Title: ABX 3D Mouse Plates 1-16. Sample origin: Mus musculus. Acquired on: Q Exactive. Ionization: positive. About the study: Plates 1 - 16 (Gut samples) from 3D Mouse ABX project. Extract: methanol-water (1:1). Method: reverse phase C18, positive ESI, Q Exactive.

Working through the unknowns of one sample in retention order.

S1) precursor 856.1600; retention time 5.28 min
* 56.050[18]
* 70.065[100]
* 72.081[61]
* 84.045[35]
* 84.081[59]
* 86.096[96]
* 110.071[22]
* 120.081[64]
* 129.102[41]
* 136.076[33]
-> By mass alone: 136.076 C8H10NO+, 129.102 C6H13N2O+, 120.081 C8H10N+, 110.071 C5H8N3+, 86.096 C5H12N+, 84.081 C5H10N+, 84.045 C4H6NO+, 72.081 C4H10N+, 70.065 C4H8N+, 56.050 C3H6N+. Commonly read as 136.076 (tyrosine immonium), 120.081 (phenylalanine immonium), 110.071 (histidine immonium), though other structures fit.

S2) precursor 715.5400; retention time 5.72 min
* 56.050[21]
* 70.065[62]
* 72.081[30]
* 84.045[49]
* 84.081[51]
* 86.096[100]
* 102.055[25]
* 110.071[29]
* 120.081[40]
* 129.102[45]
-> By mass alone: 129.102 C6H13N2O+, 120.081 C8H10N+, 110.071 C5H8N3+, 102.055 C4H8NO2+, 86.096 C5H12N+, 84.081 C5H10N+, 84.045 C4H6NO+, 72.081 C4H10N+, 70.065 C4H8N+, 56.050 C3H6N+. Commonly read as 120.081 (phenylalanine immonium), 110.071 (histidine immonium), 86.096 (leucine or isoleucine immonium), though other structures fit. Formula candidates: C46H71N2O4+, score 0.15.

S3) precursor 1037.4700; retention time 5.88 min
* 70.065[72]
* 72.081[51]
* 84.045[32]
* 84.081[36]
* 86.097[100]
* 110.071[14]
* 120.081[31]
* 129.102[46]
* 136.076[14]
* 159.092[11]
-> By mass alone: 159.092 C10H11N2+, 136.076 C8H10NO+, 129.102 C6H13N2O+, 120.081 C8H10N+, 110.071 C5H8N3+, 86.097 C5H12N+, 84.081 C5H10N+, 84.045 C4H6NO+, 72.081 C4H10N+, 70.065 C4H8N+. Commonly read as 120.081 (phenylalanine immonium), 86.097 (leucine or isoleucine immonium), 84.081 (lysine or pipecolate immonium), though other structures fit.

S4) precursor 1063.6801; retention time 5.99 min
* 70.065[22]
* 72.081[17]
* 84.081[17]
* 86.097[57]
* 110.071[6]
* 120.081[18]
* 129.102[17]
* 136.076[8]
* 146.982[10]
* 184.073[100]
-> By mass alone: 136.076 C8H10NO+, 129.102 C6H13N2O+, 120.081 C8H10N+, 110.071 C5H8N3+, 86.097 C5H12N+, 84.081 C5H10N+, 72.081 C4H10N+, 70.065 C4H8N+. Commonly read as 120.081 (phenylalanine immonium), 84.081 (lysine or pipecolate immonium), 70.065 (proline immonium), though other structures fit.

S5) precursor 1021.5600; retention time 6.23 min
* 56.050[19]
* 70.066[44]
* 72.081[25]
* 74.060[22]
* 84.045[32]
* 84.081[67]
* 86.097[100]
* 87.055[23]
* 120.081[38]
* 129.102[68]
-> By mass alone: 129.102 C6H13N2O+, 120.081 C8H10N+, 87.055 C3H7N2O+, 86.097 C5H12N+, 84.081 C5H10N+, 84.045 C4H6NO+, 74.060 C3H8NO+, 72.081 C4H10N+, 70.066 C4H8N+, 56.050 C3H6N+. Commonly read as 120.081 (phenylalanine immonium), 86.097 (leucine or isoleucine immonium), 84.081 (lysine or pipecolate immonium), though other structures fit.

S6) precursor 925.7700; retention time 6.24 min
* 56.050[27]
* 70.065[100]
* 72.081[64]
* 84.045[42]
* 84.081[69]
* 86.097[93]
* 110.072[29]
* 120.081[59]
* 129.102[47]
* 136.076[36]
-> By mass alone: 136.076 C8H10NO+, 129.102 C6H13N2O+, 120.081 C8H10N+, 110.072 C5H8N3+, 86.097 C5H12N+, 84.081 C5H10N+, 84.045 C4H6NO+, 72.081 C4H10N+, 70.065 C4H8N+, 56.050 C3H6N+. Commonly read as 136.076 (tyrosine immonium), 120.081 (phenylalanine immonium), 110.072 (histidine immonium), though other structures fit.

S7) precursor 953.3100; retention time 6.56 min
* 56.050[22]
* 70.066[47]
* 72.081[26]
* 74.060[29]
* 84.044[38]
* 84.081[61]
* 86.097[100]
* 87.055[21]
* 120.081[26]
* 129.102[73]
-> By mass alone: 129.102 C6H13N2O+, 120.081 C8H10N+, 87.055 C3H7N2O+, 86.097 C5H12N+, 84.081 C5H10N+, 84.044 C4H6NO+, 74.060 C3H8NO+, 72.081 C4H10N+, 70.066 C4H8N+, 56.050 C3H6N+. Commonly read as 120.081 (phenylalanine immonium), 86.097 (leucine or isoleucine immonium), 84.081 (lysine or pipecolate immonium), though other structures fit.

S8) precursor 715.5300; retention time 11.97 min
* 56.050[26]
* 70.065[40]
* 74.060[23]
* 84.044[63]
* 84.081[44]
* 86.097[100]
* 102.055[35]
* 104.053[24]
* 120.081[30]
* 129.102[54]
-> By mass alone: 129.102 C6H13N2O+, 120.081 C8H10N+, 102.055 C4H8NO2+, 86.097 C5H12N+, 84.081 C5H10N+, 84.044 C4H6NO+, 74.060 C3H8NO+, 70.065 C4H8N+, 56.050 C3H6N+. Commonly read as 120.081 (phenylalanine immonium), 86.097 (leucine or isoleucine immonium), 84.081 (lysine or pipecolate immonium), though other structures fit. Formula candidates: C39H75N2O7S+, score 0.09.

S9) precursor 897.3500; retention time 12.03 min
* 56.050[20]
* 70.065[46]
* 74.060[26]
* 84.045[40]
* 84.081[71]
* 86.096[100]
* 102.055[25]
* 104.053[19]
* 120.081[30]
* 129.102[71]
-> By mass alone: 129.102 C6H13N2O+, 120.081 C8H10N+, 102.055 C4H8NO2+, 86.096 C5H12N+, 84.081 C5H10N+, 84.045 C4H6NO+, 74.060 C3H8NO+, 70.065 C4H8N+, 56.050 C3H6N+. Commonly read as 120.081 (phenylalanine immonium), 86.096 (leucine or isoleucine immonium), 84.081 (lysine or pipecolate immonium), though other structures fit.

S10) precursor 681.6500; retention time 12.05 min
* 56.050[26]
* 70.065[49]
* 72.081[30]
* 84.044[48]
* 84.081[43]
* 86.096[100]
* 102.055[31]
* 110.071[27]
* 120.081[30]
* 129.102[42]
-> Formula candidates: C42H85N2O4+, score 0.72. Under C42H85N2O4+: peaks explained: 129.102 C6H13N2O+, 120.081 C8H10N+, 102.055 C4H8NO2+, 86.096 C5H12N+, 84.081 C5H10N+, 84.044 C4H6NO+, 72.081 C4H10N+, 70.065 C4H8N+, 56.050 C3H6N+.
